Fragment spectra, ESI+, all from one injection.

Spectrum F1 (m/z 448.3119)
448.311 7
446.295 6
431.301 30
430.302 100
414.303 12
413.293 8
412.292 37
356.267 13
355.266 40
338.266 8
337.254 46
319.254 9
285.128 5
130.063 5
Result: Composition C26H42NO5+; not identified further. This scan alone may not settle the call. tR 928 s.

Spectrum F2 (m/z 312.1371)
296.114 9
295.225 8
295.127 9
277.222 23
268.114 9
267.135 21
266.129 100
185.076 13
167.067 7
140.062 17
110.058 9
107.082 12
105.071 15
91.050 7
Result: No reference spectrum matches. Formula candidates: C17H18N3O3+ 0.61. Top candidate: [M+H]+ of C17H17N3O3. Assuming C17H18N3O3+: fragments: 266.129 C16H16N3O+, 107.082 C3H11N2O2+, 105.071 C8H9+, 91.050 C2H7N2O2+. Precursor loses CH2O2 to 266.129. tR 843 s.

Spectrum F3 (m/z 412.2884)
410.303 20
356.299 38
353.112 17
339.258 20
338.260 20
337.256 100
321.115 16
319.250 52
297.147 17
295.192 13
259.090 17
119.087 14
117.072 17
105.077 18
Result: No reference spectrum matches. Formula candidates: C26H38NO3+ 0.27. Precursor loses C2H5NO2 to 337.256. tR 863 s.

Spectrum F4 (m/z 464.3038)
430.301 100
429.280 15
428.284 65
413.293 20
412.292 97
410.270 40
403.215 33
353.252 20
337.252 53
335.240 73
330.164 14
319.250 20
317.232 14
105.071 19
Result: Tentative composition C26H42NO6+. Likely class: Steroids and steroid derivatives. tR 851 s.
Fragment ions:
- 428.284 C26H38NO4+ (2 H2O lost)
- 410.270 C26H36NO3+ (3 H2O lost)
- 353.252 C24H33O2+
- 337.252 C24H33O+
- 319.250 C17H35O5+
- 317.232 C17H33O5+
- 105.071 C8H9+
Structure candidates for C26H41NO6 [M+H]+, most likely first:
- 7-oxo-glycodeoxycholate, CC(CCC(=O)NCC(=O)O)C1CCC2C3C(=O)CC4CC(O)CCC4(C)C3CC(O)C12C (0.38)
- not listed (0.62)

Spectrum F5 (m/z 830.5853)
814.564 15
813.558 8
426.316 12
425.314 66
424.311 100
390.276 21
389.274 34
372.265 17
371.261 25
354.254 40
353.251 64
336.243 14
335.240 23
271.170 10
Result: Tentative composition C48H80NO10+. This ion alone may not settle the call. tR 901 s.
Fragment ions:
- 813.558 C48H77O10+ (NH3 lost)
- 371.261 C24H35O3+
- 271.170 C18H23O2+

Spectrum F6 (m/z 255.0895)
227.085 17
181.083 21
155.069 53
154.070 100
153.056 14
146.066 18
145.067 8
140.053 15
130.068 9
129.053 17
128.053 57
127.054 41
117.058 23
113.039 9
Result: Reads as calcium adduct ion (CaC9H17N3O3+). tR 854 s.

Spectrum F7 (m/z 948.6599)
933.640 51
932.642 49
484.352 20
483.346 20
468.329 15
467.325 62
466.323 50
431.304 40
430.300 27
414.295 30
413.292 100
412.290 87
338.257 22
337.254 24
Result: [2M+NH4]+ of C26H43NO6; best candidate, uncertain: glycocholic acid, CC(CCC(=O)NCC(=O)O)C1CCC2C3C(O)CC4CC(O)CCC4(C)C3CC(O)C12C. This ion alone may not settle the call. tR 860 s.
Fragment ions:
- 337.254 C24H33O+

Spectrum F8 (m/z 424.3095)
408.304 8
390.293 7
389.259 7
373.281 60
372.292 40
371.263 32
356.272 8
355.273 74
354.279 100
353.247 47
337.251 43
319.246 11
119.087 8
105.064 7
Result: Tentative composition C24H42NO5+. tR 872 s.
Fragment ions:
- 371.263 C24H35O3+ (2 H2O + NH3 lost)
- 353.247 C24H33O2+ (H9NO3 lost)
- 319.246 C17H35O5+
- 119.087 C9H11+
Structure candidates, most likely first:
- 3-alpha-7-beta-12-keto, CC(CCC(=O)O)C1CCC2C3C(O)CC4CC(O)CCC4(C)C3CC(=O)C12C as [M+NH4]+ (0.16)
- CC(CCC(=O)ON)C1CCC2C3C(O)CC4CC(O)CCC4(C)C3CC(O)C12C as [M+H]+ (0.05)
- not listed (0.79)

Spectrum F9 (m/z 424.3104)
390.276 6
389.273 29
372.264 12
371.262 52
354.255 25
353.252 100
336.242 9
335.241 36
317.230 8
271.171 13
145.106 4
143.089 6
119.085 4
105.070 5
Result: [M+NH4]+ of C24H38O5; best candidate, uncertain: 7-Ketodeoxycholic acid, CC(CCC(=O)O)C1CCC2C3C(=O)CC4CC(O)CCC4(C)C3CC(O)C12C. Likely class: Steroids and steroid derivatives. tR 901 s.
Fragment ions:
- 389.273 C24H37O4+ (H2O + NH3 lost)
- 371.262 C24H35O3+ (2 H2O + NH3 lost)
- 353.252 C24H33O2+ (H9NO3 lost)
- 335.241 C24H31O+ (H11NO4 lost)
- 317.230 C17H33O5+
- 105.070 C8H9+
Structure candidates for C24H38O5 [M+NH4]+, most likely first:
- 7-Ketodeoxycholic acid, CC(CCC(=O)O)C1CCC2C3C(=O)CC4CC(O)CCC4(C)C3CC(O)C12C (0.63)
- not listed (0.37)

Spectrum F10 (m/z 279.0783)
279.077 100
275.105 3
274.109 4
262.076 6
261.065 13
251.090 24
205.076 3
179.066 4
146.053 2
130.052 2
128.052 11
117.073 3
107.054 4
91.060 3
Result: Tentative composition C16H11N2O3+. This scan alone may not settle the call. tR 893 s.

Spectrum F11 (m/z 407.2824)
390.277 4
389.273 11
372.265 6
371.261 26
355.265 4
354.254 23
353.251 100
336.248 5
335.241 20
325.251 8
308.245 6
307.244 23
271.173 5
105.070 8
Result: [M+H]+ of C24H38O5; probably 3-alpha-7-beta-12-keto, CC(CCC(=O)O)C1CCC2C3C(O)CC4CC(O)CCC4(C)C3CC(=O)C12C or a near isomer. tR 907 s.
Fragment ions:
- 389.273 C24H37O4+ (H2O lost)
- 371.261 C24H35O3+ (2 H2O lost)
- 353.251 C24H33O2+ (3 H2O lost)
- 335.241 C24H31O+ (H8O4 lost)
- 325.251 C23H33O+ (CH6O4 lost)
- 307.244 C23H31+
- 105.070 C8H9+
Structure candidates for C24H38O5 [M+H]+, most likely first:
- 3-alpha-7-beta-12-keto, CC(CCC(=O)O)C1CCC2C3C(O)CC4CC(O)CCC4(C)C3CC(=O)C12C (0.39)
- 3alpha,12beta-Dihydroxy-11-oxo-5beta-cholan-24-oic Acid, CC(CCC(=O)O)C1CCC2C3CCC4CC(O)CCC4(C)C3C(=O)C(O)C12C (0.04)
- 3alpha,9alpha-Dihydroxy-11-oxo-5beta-cholan-24-oic Acid, CC(CCC(=O)O)C1CCC2C3CCC4CC(O)CCC4(C)C3(O)C(=O)CC12C (0.03)
- CC(CCC(=O)O)C1CCC2C3C(O)C(=O)C4CC(O)CCC4(C)C3CCC12C (0.03)
- not listed (0.51)

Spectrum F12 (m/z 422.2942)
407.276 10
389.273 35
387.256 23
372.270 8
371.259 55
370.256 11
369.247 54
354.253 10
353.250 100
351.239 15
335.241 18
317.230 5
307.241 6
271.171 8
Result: Ion C24H40NO5+, likely [M+NH4]+ of C24H36O5; structure open. tR 914 s.

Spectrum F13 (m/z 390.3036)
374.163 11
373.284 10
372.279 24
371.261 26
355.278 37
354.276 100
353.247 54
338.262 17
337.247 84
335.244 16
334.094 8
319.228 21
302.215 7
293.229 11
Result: Tentative composition C24H40NO3+. Much of the strong signal is not assigned to this ion. tR 869 s.

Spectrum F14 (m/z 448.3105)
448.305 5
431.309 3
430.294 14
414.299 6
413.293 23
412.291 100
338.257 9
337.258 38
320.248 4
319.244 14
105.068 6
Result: Composition C26H42NO5+; not identified further. tR 860 s.

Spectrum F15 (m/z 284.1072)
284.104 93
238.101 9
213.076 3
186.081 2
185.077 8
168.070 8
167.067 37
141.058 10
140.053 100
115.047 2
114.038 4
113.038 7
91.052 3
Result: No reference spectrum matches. Formula candidates: C12H18N3O3S+ 0.74. Top candidate: [M+H]+ of C12H17N3O3S. Assuming C12H18N3O3S+: fragments: 238.101 C11H16N3OS+, 140.053 C7H10NS+, 114.038 C5H8NS+, 113.038 C9H5+. tR 922 s.

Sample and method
Sample origin: Micromonospora craterilacus
Mass spectrometer: micrOTOF-Q II
Preparation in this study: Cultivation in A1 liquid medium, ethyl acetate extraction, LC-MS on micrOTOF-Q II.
Study design: Marine bacterial isolates were grown in A1 liquid medium and extracted with ethyl acetate for molecular networking. The runs cover different isolates plus a medium control.
Run details: medium: A1 liquid medium; material: culture extract; extract: ethyl acetate
Data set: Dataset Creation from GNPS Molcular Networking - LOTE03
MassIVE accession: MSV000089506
